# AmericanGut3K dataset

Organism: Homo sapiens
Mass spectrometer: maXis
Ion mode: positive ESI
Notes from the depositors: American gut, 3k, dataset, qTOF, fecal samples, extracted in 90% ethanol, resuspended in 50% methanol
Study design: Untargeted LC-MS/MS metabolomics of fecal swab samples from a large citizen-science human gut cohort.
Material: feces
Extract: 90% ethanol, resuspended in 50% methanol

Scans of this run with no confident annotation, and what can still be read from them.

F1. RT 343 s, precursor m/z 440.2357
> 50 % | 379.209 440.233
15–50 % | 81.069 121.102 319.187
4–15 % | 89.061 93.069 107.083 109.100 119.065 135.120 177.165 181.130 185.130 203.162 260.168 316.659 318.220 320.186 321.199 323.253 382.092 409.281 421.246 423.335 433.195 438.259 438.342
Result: By mass alone: 121.102 C9H13+, 109.100 C8H13+, 93.069 C7H9+.

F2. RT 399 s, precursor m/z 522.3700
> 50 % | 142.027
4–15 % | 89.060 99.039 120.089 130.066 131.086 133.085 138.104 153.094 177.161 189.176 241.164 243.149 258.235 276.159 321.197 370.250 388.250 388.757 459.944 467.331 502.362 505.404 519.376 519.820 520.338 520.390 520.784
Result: By mass alone: 131.086 C10H11+, 89.060 C4H9O2+.

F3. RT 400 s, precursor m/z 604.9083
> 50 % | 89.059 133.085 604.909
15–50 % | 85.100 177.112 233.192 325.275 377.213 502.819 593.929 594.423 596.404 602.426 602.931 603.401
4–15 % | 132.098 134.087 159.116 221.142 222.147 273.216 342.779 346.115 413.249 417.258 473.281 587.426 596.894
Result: By mass alone: 89.059 C4H9O2+, 85.100 C6H13+. Often a marker: 89.059 (polyethylene glycol unit); isomers are possible.
